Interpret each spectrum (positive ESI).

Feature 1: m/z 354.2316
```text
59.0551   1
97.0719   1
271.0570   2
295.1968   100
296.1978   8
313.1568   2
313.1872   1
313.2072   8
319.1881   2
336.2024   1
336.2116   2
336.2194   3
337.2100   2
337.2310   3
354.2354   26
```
Unassigned. Eluted at 2.2 min.

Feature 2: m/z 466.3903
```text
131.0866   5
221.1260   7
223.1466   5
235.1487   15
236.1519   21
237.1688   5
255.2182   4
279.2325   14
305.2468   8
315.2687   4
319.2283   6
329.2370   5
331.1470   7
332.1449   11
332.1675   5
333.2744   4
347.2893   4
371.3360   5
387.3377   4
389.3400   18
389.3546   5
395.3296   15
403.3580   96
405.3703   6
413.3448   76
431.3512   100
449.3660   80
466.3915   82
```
A weak lead: FA 28:4;O2, C28H48O4, [M+NH4]+. (p = 0.57). Eluted at 1.8 min.
Assigned peaks: 131.0866 C10H11+; 223.1466 C17H19+; 235.1487 C18H19+; 279.2325 C18H31O2+; 305.2468 C20H33O2+; 389.3400 C26H45O2+ (C2H7NO2 lost); 395.3296 C28H43O+ (H9NO3 lost); 403.3580 C27H47O2+ (CH5NO2 lost); 405.3703 C27H49O2+ (CH3NO2 lost); 431.3512 C28H47O3+ (H2O + NH3 lost); 466.3915 C28H52NO4+ (precursor)

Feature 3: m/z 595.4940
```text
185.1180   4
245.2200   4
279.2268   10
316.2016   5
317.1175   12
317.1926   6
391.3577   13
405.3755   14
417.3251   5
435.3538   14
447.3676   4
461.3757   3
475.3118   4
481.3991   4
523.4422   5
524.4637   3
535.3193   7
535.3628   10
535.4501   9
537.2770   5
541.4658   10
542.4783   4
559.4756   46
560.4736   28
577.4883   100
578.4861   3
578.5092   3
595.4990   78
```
Ion formula probably C36H67O6+. This scan alone may not settle the call. Eluted at 2.2 min.

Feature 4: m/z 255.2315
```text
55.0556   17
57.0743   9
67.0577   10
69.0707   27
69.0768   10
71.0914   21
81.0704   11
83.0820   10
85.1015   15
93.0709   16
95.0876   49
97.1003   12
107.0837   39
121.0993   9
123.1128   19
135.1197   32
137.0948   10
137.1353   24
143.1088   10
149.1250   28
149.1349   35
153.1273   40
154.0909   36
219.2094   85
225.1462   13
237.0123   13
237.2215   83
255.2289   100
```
Precursor loses 2 H2O to 219.2094. By mass alone: 97.1003 C7H13+, 85.1015 C6H13+, 81.0704 C6H9+, 69.0707 C5H9+. Eluted at 2.1 min.

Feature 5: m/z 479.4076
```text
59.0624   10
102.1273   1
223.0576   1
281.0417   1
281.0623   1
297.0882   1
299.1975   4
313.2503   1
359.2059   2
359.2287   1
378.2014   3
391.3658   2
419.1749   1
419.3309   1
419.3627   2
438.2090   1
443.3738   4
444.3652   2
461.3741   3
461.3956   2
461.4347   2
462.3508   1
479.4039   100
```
Ion formula probably C25H55N2O6+. Another ion of the same compound would help confirm this. Eluted at 2.2 min.

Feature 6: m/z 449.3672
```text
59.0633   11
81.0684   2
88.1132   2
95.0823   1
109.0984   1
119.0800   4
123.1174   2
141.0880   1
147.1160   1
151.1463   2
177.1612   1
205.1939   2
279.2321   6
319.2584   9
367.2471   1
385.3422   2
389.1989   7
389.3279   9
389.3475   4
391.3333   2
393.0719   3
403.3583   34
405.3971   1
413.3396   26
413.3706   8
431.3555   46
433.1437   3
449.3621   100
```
Ion formula probably C28H49O4+. Another ion of the same compound would help confirm this. Eluted at 1.9 min.

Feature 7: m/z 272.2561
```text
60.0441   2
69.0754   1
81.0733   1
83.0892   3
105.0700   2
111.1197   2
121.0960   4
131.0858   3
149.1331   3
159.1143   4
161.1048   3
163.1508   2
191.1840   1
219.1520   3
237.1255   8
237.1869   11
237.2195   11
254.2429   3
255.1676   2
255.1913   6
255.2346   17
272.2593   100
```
Precursor loses H2O to 254.2429. By mass alone: 60.0441 C2H6NO+. Eluted at 1.6 min.

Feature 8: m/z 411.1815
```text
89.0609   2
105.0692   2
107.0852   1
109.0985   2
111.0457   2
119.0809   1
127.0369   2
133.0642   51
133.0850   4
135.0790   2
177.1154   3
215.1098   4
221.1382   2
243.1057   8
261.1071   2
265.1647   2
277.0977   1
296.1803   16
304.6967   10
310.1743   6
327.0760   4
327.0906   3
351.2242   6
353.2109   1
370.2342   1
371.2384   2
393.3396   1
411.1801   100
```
Ion formula probably C24H27O6+. (p = 0.59). Eluted at 2.1 min.
Assigned peaks: 133.0642 C9H9O+; 135.0790 C9H11O+; 411.1801 C24H27O6+ (precursor)
Possible structures for C24H26O6 [M+H]+ (probability): 0.14 Cc1cc(C)cc(C(=O)OC2COC3C(OC(=O)c4cc(C)cc(C)c4)COC23)c1 (in silico); 0.86 something else

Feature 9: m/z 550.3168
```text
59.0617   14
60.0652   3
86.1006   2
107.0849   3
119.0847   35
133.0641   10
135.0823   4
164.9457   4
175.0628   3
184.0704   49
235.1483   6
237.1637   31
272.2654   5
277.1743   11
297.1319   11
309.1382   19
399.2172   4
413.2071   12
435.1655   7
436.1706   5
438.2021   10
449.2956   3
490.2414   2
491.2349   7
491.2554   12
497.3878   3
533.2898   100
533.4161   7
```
Precursor loses NH3 to 533.2898. Tentative formulas, best first: C25H48N3O8S+ (82% of fragment height). Eluted at 1.8 min.

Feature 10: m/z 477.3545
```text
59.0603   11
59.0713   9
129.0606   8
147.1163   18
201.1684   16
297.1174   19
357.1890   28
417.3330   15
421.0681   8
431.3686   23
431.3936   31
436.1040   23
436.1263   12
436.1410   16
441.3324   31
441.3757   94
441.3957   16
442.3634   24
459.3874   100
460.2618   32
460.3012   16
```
Precursor loses HCl to 441.3757, 2 H2O to 441.3324, C2H4O2 to 417.3330. By mass alone: 147.1163 C11H15+, 59.0603 C2H7N2+. Eluted at 1.4 min.

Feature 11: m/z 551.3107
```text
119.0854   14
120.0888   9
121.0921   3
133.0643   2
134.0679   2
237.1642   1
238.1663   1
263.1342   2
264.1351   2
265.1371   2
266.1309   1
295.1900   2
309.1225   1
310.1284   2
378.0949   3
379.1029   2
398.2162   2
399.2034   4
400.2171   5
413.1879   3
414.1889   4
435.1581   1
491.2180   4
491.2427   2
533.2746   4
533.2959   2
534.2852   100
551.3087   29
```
By mass alone: 119.0854 C9H11+. Tentative formulas, best first: C32H43N2O6+ (84% of fragment height). Eluted at 2.1 min.

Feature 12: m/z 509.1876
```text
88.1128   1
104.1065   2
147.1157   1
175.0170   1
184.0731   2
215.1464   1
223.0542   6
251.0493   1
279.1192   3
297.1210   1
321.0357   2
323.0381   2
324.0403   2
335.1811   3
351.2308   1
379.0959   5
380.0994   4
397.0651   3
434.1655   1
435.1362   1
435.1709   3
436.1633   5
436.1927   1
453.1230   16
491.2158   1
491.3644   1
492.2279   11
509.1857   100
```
Precursor loses C4H8 to 453.1230. By mass alone: 104.1065 C5H14NO+, 88.1128 C5H14N+. Eluted at 2.1 min.

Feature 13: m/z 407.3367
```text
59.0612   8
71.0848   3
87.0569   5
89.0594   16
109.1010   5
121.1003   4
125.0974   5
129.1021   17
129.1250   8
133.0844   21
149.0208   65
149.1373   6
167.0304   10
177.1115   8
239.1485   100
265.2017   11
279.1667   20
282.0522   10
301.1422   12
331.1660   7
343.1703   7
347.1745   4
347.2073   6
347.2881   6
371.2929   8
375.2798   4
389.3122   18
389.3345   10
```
By mass alone: 109.1010 C8H13+, 89.0594 C4H9O2+, 59.0612 C2H7N2+. Eluted at 1.7 min.

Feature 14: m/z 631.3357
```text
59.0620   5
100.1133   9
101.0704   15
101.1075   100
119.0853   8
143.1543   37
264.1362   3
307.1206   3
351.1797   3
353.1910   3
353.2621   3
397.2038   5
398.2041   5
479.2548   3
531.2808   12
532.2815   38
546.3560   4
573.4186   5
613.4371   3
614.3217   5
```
By mass alone: 143.1543 C8H19N2+, 119.0853 C9H11+, 101.1075 C5H13N2+, 101.0704 C4H9N2O+. Eluted at 2.1 min.

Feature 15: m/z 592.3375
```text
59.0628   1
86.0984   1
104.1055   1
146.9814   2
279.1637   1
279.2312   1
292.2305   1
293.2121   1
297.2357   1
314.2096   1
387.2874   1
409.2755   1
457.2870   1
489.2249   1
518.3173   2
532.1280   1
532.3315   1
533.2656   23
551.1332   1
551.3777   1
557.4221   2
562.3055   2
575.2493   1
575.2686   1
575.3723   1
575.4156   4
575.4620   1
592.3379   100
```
A weak lead: LPC 22:5, C30H52NO7P, [M+Na]+. (p = 0.66). Eluted at 1.4 min.
Assigned peaks: 146.9814 C2H5NaO4P+; 409.2755 C27H37O3+; 533.2656 C27H43NaO7P+ (C3H9N lost); 592.3379 C30H52NNaO7P+ (precursor)

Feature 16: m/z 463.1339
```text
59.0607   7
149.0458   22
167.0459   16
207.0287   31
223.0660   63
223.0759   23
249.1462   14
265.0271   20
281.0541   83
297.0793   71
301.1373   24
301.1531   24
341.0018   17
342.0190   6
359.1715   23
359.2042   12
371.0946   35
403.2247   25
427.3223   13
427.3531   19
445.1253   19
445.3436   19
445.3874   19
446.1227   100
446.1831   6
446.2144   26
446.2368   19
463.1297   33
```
Likely siloxane background ion. This scan alone may not settle the call. (p = 0.93). Eluted at 2.0 min.

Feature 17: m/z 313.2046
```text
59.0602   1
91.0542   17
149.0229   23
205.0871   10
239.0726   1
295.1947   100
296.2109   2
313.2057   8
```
By mass alone: 91.0542 C7H7+. Tentative formulas, best first: C16H30N2O2P+ (59% of fragment height). If right, neutral C16H29N2O2P, [M+H]+. Eluted at 2.2 min.

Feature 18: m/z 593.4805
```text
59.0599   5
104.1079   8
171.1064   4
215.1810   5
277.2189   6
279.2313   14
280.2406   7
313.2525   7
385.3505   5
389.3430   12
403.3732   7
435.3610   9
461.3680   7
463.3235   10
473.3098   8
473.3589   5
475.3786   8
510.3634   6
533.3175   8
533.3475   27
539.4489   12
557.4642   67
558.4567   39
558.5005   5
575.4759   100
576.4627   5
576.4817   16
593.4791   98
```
Ion formula C36H65O6+; adduct and structure open. This scan alone may not settle the call. Eluted at 2.0 min.

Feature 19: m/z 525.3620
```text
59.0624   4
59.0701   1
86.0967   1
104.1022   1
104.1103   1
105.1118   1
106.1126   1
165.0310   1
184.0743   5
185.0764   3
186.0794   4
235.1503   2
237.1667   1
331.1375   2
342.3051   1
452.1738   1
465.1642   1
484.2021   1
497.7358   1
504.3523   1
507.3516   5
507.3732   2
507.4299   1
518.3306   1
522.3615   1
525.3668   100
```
Precursor loses H2O to 507.3516. By mass alone: 86.0967 C5H12N+. Eluted at 1.8 min.

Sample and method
Organism: Homo sapiens
Method: reversed-phase LC-MS QTOF positive mode
Neuropathy: no neuropathy
Material: plasma
Clinical group: Pre-diabetic
Data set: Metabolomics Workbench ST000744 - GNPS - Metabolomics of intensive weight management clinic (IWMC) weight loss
